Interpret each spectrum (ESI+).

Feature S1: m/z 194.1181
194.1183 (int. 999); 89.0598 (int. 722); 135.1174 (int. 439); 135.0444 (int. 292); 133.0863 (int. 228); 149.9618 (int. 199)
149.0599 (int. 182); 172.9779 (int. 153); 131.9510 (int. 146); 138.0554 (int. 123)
Tentative composition C11H16NO2+. A better scan would help confirm this. Estimated probability 0.88. Retention time: 198 s.
Peak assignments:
135.0444: C8H7O2+ (loss of C3H9N)
135.1174: C10H15+ (loss of CHNO2)
138.0554: C7H8NO2+ (loss of C4H8)
149.0599: C9H9O2+ (loss of C2H7N)
194.1183: C11H16NO2+ precursor

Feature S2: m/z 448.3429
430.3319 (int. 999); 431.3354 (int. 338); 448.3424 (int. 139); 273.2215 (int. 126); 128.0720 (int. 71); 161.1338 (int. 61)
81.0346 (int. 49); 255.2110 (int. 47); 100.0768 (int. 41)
Composition C27H46NO4+; not identified further. A better scan would help confirm this. Estimated probability 0.93. Retention time: 198 s.
Peak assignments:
81.0346: C5H5O+
100.0768: C5H10NO+
255.2110: C19H27+
273.2215: C19H29O+
430.3319: C27H44NO3+ (loss of H2O)
448.3424: C27H46NO4+ precursor

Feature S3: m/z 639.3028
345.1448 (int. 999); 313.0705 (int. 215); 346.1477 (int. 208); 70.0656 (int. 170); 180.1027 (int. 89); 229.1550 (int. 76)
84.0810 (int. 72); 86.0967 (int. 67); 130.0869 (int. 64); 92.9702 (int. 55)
Tentative composition C33H43N4O9+. Another ion of the same compound would help confirm this. Estimated probability 0.66. Retention time: 198 s.
Peak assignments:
70.0656: C4H8N+
84.0810: C5H10N+
86.0967: C5H12N+
130.0869: C6H12NO2+
180.1027: C10H14NO2+
229.1550: C11H21N2O3+
313.0705: C17H13O6+
345.1448: C18H21N2O5+

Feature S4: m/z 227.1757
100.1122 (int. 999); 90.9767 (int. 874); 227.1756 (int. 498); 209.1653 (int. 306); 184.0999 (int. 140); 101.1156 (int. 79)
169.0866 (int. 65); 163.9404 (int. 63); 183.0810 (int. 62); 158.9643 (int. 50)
Tentatively 1,8-diazacyclotetradecane-2,7-dione, O=C1CCCCC(=O)NCCCCCCN1 (C12H22N2O2, [M+H]+). A better scan would help confirm this. Estimated probability 0.59. Retention time: 200 s.
Peak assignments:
100.1122: C6H14N+
209.1653: C12H21N2O+ (loss of H2O)
227.1756: C12H23N2O2+ precursor
Ranked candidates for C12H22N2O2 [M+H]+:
1,8-diazacyclotetradecane-2,7-dione, O=C1CCCCC(=O)NCCCCCCN1: 59%
something else: 41%

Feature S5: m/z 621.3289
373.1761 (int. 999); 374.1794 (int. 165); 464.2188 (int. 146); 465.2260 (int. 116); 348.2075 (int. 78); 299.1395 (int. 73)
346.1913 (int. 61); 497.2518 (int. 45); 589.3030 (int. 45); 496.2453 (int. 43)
Tentative composition C34H45N4O7+. Estimated probability 0.74. Retention time: 201 s.
Peak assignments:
299.1395: C17H19N2O3+
346.1913: C22H24N3O+
348.2075: C22H26N3O+
373.1761: C20H25N2O5+
464.2188: C26H30N3O5+
465.2260: C26H31N3O5+•
496.2453: C27H34N3O6+
589.3030: C33H41N4O6+ (loss of CH4O)

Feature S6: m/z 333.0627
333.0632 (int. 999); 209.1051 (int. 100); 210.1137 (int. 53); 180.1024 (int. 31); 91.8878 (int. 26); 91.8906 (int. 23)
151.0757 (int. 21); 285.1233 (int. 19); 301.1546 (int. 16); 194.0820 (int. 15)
Composition C12H14N4NaO4S+; not identified further. Another ion of the same compound would help confirm this. Retention time: 202 s.

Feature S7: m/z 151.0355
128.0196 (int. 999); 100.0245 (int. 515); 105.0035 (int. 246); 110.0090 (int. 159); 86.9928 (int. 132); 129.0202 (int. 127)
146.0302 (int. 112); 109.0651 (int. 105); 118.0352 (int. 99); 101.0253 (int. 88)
Reads as magnesium adduct ion (MgC5H7N2O2+). Estimated probability 0.79. Retention time: 205 s.

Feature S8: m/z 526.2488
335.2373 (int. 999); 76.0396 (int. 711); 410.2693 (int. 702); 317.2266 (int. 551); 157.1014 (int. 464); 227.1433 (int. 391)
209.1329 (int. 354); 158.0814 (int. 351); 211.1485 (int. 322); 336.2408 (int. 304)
Tentative composition C22H40NO13+. A better scan would help confirm this. Estimated probability 0.54. Retention time: 205 s.
Peak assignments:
157.1014: C12H13+
158.0814: C7H12NO3+
209.1329: C16H17+
211.1485: C16H19+
227.1433: C16H19O+

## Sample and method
Species: Homo sapiens
Acquired on: Q Exactive
Preparation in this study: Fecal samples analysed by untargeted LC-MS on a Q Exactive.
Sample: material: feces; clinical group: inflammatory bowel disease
Title: IBD Stool Samples Metabolomics
MassIVE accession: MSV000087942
